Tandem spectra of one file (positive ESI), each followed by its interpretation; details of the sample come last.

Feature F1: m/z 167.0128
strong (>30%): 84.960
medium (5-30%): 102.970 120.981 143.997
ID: Likely inorganic or metal-containing ion. Retention time: 2.0 min.

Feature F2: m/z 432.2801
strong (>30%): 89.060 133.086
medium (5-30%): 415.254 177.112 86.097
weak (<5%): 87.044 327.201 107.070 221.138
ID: Likely Nonaethylene glycol, OCCOCCOCCOCCOCCOCCOCCOCCOCCO (C18H38O10, [M+NH4]+). Likely class: Organooxygen compounds. Retention time: 2.0 min.
Possible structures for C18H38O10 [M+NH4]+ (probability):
- Nonaethylene glycol, OCCOCCOCCOCCOCCOCCOCCOCCOCCO 88%
- other 12%
Fragment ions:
- 87.044 = C4H7O2+
- 89.060 = C4H9O2+ (piece *CCOCCO)
- 133.086 = C6H13O3+ (piece *CCOCCOCCO)
- 177.112 = C8H17O4+ (piece *CCOCCOCCOCCO)
- 415.254 = C18H39O10+ (NH3 lost)

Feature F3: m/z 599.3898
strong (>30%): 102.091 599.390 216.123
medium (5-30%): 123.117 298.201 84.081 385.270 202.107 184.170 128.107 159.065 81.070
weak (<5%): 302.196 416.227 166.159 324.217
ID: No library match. Candidate ion formulas, none certain: C31H55N2O9+, score 0.64. If C31H55N2O9+: fragments: 416.227 C20H34NO8+, 385.270 C20H37N2O5+, 302.196 C15H28NO5+, 298.201 C16H28NO4+, 216.123 C10H18NO4+, 202.107 C9H16NO4+, 184.170 C11H22NO+, 159.065 C7H11O4+, 128.107 C7H14NO+, 123.117 C9H15+, 102.091 C5H12NO+, 84.081 C5H10N+, 81.070 C6H9+. Retention time: 2.1 min.

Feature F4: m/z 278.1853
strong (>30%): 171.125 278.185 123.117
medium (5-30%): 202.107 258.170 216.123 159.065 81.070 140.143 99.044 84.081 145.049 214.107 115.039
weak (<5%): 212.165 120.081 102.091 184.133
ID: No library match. Formula: undetermined. Low-mass fragments fit 140.143 C9H18N+, 123.117 C9H15+, 99.044 C5H7O2+, 84.081 C5H10N+, 81.070 C6H9+. Retention time: 2.1 min.

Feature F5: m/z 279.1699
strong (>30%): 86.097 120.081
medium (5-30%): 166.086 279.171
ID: Tentatively H-Leu-Phe-OH, CC(C)CC(N)C(=O)NC(Cc1ccccc1)C(=O)O or a related isomer (C15H22N2O3, [M+H]+). Likely class: Carboxylic acids and derivatives. Retention time: 2.1 min.
Possible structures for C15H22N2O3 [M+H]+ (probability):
- H-Leu-Phe-OH, CC(C)CC(N)C(=O)NC(Cc1ccccc1)C(=O)O 53%
- H-Ile-Phe, CCC(C)C(N)C(=O)NC(Cc1ccccc1)C(=O)O 6%
- other 41%
Fragment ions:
- 86.097 = C5H12N+
- 120.081 = C8H10N+
- 166.086 = C9H12NO2+
- 279.171 = C15H23N2O3+ (precursor)

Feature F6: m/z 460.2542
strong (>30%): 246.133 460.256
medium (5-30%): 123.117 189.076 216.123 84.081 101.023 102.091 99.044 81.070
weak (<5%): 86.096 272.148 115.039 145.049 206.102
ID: Likely formula C22H37NO9 ([M+H]+, ion C22H38NO9+). Retention time: 2.1 min.
Possible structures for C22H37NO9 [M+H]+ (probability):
- COC(=O)CCC(=O)OC1CC(C)(C)N(CCOC(=O)CCC(=O)OCCO)C(C)(C)C1 (in silico) 20%
- other 80%
Fragment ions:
- 81.070 = C6H9+
- 84.081 = C5H10N+
- 86.096 = C5H12N+
- 99.044 = C5H7O2+
- 101.023 = C4H5O3+
- 102.091 = C5H12NO+
- 123.117 = C9H15+
- 189.076 = C8H13O5+
- 216.123 = C10H18NO4+
- 246.133 = C11H20NO5+
- 272.148 = C13H22NO5+
- 460.256 = C22H38NO9+ (precursor)

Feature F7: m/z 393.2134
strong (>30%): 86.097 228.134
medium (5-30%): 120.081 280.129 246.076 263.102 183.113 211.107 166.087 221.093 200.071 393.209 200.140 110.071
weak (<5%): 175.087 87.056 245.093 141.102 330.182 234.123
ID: Tentatively Leu-Asn-Phe, CC(C)CC(N)C(=O)NC(CC(N)=O)C(=O)NC(Cc1ccccc1)C(=O)O or a related isomer (C19H28N4O5, [M+H]+). Likely class: Polypeptides. Retention time: 2.2 min.
Possible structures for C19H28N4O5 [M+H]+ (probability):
- Leu-Asn-Phe, CC(C)CC(N)C(=O)NC(CC(N)=O)C(=O)NC(Cc1ccccc1)C(=O)O 30%
- Ile-Asn-Phe, CCC(C)C(N)C(=O)NC(CC(N)=O)C(=O)NC(Cc1ccccc1)C(=O)O 10%
- other 60%
Fragment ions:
- 86.097 = C5H12N+
- 87.056 = C3H7N2O+
- 110.071 = C5H8N3+
- 120.081 = C8H10N+
- 141.102 = C7H13N2O+
- 166.087 = C9H12NO2+
- 175.087 = C10H11N2O+
- 183.113 = C9H15N2O2+
- 200.071 = C12H10NO2+
- 200.140 = C9H18N3O2+
- 211.107 = C10H15N2O3+
- 221.093 = C11H13N2O3+
- 228.134 = C10H18N3O3+
- 245.093 = C13H13N2O3+
- 246.076 = C13H12NO4+
- 263.102 = C13H15N2O4+
- 280.129 = C13H18N3O4+
- 393.209 = C19H29N4O5+ (precursor)

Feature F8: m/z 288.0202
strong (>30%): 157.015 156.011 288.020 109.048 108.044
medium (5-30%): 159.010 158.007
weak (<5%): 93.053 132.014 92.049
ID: Likely Cc1onc(NS(=O)(=O)c2ccc(N)cc2)c1Cl (C10H10ClN3O3S, [M+H]+). Retention time: 2.3 min.
Possible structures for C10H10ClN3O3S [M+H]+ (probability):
- Cc1onc(NS(=O)(=O)c2ccc(N)cc2)c1Cl 73%
- other 27%
Fragment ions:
- 108.044 = C6H6NO+
- 156.011 = C6H6NO2S+ (piece *S(=O)(=O)c1ccc(N)cc1)
- 159.010 = C6H7O3S+
- 288.020 = C10H11ClN3O3S+ (precursor)

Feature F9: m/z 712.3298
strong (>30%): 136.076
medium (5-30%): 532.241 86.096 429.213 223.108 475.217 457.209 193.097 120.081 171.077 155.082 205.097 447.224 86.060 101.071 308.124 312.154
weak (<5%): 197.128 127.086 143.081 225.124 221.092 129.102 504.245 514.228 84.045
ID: Likely formula C34H45N7O10 ([M+H]+, ion C34H46N7O10+). Retention time: 2.3 min.
Possible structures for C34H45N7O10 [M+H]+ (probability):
- CC(C)CC(NC(=O)C1CCC(=O)N1)C(=O)NC(CO)C(=O)NC(Cc1ccc(O)cc1)C(=O)NCC(=O)NC(Cc1ccc(O)cc1)C(N)=O (in silico) 11%
- CCC(C)C(NC(=O)C1CCC(=O)N1)C(=O)NC(CO)C(=O)NC(Cc1ccc(O)cc1)C(=O)NCC(=O)NC(Cc1ccc(O)cc1)C(N)=O (in silico) 3%
- other 86%
Fragment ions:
- 86.060 = C4H8NO+
- 86.096 = C5H12N+
- 101.071 = C4H9N2O+
- 120.081 = C8H10N+
- 127.086 = C6H11N2O+
- 129.102 = C6H13N2O+
- 136.076 = C8H10NO+
- 143.081 = C6H11N2O2+
- 155.082 = C7H11N2O2+
- 171.077 = C7H11N2O3+
- 193.097 = C10H13N2O2+
- 197.128 = C10H17N2O2+
- 205.097 = C11H13N2O2+
- 221.092 = C11H13N2O3+
- 223.108 = C11H15N2O3+
- 225.124 = C11H17N2O3+
- 308.124 = C14H18N3O5+
- 312.154 = C14H22N3O5+
- 447.224 = C22H31N4O6+
- 504.245 = C24H34N5O7+
- 532.241 = C25H34N5O8+

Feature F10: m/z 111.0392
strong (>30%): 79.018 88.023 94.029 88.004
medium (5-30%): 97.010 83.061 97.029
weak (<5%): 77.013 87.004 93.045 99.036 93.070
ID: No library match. Formula: undetermined. Retention time: 2.4 min.

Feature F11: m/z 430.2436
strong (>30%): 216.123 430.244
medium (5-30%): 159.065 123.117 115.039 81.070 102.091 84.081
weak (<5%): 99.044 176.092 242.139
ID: Likely COC(=O)CCC(=O)OCCN1C(C)(C)CC(OC(=O)CCC(=O)OC)CC1(C)C (C21H35NO8, [M+H]+). Likely class: Carboxylic acids and derivatives. Retention time: 2.4 min.
Possible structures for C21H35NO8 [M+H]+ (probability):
- COC(=O)CCC(=O)OCCN1C(C)(C)CC(OC(=O)CCC(=O)OC)CC1(C)C 78%
- other 22%
Fragment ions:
- 81.070 = C6H9+
- 84.081 = C5H10N+ tetrahydropyridinium (piperidine type)
- 99.044 = C5H7O2+
- 102.091 = C5H12NO+
- 115.039 = C5H7O3+ (piece *C(=O)CCC(=O)OC)
- 123.117 = C9H15+
- 159.065 = C7H11O4+ (piece *CCOC(=O)CCC(=O)OC)
- 216.123 = C10H18NO4+
- 430.244 = C21H36NO8+ (precursor)

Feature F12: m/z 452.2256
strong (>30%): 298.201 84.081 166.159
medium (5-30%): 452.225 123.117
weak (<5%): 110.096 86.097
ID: [M+Na]+ of C21H35NO8; best candidate, uncertain: COC(=O)CCC(=O)OCCN1C(C)(C)CC(OC(=O)CCC(=O)OC)CC1(C)C. Retention time: 2.4 min.
Possible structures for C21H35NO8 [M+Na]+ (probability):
- COC(=O)CCC(=O)OCCN1C(C)(C)CC(OC(=O)CCC(=O)OC)CC1(C)C 52%
- other 48%
Fragment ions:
- 84.081 = C5H10N+
- 123.117 = C9H15+
- 166.159 = C11H20N+
- 298.201 = C16H28NO4+
- 452.225 = C21H35NNaO8+ (precursor)

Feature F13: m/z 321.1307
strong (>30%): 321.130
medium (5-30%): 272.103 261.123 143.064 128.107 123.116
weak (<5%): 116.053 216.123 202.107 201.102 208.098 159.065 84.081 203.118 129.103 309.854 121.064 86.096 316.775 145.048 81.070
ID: Ion formula C15H22NaO6+; adduct and structure open. This ion alone may not settle the call. Retention time: 2.4 min.

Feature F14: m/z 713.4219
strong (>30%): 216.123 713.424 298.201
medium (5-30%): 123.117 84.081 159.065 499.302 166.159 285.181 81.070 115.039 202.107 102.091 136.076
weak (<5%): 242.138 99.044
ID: Best ion formula, uncertain: C36H61N2O12+. Retention time: 2.5 min.
Fragment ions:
- 81.070 = C6H9+
- 84.081 = C5H10N+
- 99.044 = C5H7O2+
- 102.091 = C5H12NO+
- 115.039 = C5H7O3+
- 123.117 = C9H15+
- 136.076 = C8H10NO+
- 159.065 = C7H11O4+
- 166.159 = C11H20N+
- 202.107 = C9H16NO4+
- 216.123 = C10H18NO4+
- 242.138 = C12H20NO4+
- 285.181 = C14H25N2O4+
- 298.201 = C16H28NO4+
- 499.302 = C25H43N2O8+
- 713.424 = C36H61N2O12+ (precursor)

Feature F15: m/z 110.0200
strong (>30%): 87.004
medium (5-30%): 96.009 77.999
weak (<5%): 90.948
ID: Likely magnesium adduct ion: MgC2H4N3O+. Retention time: 2.5 min.

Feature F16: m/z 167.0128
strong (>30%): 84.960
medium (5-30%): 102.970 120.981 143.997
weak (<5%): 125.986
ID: Likely inorganic or metal-containing ion. Retention time: 2.7 min.

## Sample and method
Species: Homo sapiens
MS platform: Q Exactive
Study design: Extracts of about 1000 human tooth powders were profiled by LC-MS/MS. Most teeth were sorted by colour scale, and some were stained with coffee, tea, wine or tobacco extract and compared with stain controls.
Clinical group: no disease reported
Extract: methanol-water (1:1)
Method: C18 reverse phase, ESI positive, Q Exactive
Material: tooth powder
Study: phase2 1000 teeth
